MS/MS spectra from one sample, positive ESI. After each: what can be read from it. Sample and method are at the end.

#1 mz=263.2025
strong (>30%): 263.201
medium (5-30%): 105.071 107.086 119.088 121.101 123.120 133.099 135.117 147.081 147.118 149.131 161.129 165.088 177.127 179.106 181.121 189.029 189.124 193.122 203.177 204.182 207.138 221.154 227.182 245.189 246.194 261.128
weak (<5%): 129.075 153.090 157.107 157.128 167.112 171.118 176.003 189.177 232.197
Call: Best ion formula, uncertain: C17H27O2+. Observed at 5.1 min.

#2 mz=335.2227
strong (>30%): 206.126 247.130 [C13H20NaO3+ loss of C5H12O] 335.219 [precursor]
medium (5-30%): 105.071 [C8H9+] 135.075 149.137 156.090 161.136 167.107 [C10H15O2+ loss of C8H17NaO2] 189.123 195.095 199.140 205.125 207.100 [C10H16NaO3+ loss of C8H16O] 207.129 219.135 [C12H20NaO2+ loss of C6H12O2] 221.111 234.163 235.133 [C12H20NaO3+ loss of C6H12O] 246.124 248.133 256.290 261.169 269.102 275.156 289.062 294.247 295.246 316.200 317.204 318.214 319.227 320.205 333.159 333.198 333.260
Call: Ion C18H32NaO4+, likely [M+Na]+ of C18H32O4; structure open. This scan alone may not settle the call. Estimated probability 0.77. Observed at 6.2 min.

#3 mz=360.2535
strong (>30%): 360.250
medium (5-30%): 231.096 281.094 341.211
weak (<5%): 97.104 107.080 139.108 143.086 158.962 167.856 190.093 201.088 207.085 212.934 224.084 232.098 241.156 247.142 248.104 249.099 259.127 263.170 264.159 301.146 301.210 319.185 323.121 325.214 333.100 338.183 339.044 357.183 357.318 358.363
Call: Best ion formula, uncertain: C20H35NNaO3+. This ion alone may not settle the call. Observed at 6.6 min.

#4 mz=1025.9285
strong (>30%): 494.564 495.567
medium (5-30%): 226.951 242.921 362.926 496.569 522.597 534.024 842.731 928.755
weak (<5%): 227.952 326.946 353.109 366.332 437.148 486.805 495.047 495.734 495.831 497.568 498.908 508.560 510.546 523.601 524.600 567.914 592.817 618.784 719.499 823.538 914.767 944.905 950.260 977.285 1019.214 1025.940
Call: Best ion formula, uncertain: C66H122NO6+. The selected precursor is its M+1 isotope peak. Estimated probability 0.69. Observed at 11.3 min.

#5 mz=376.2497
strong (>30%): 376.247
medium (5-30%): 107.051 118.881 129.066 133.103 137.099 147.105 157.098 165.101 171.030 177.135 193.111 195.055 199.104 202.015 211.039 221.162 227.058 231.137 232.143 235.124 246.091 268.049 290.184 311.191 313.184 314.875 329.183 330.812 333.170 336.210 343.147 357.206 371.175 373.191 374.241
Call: Best ion formula, uncertain: C20H35NNaO4+. This ion alone may not settle the call. Observed at 5.3 min.

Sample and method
Sample origin: Cyanobacteria
MS platform: maXis
Preparation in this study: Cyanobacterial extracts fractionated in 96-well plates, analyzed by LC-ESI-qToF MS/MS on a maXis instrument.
Method: LC-ESI-qToF MS/MS, maXis
Dataset: Cyanobacteria
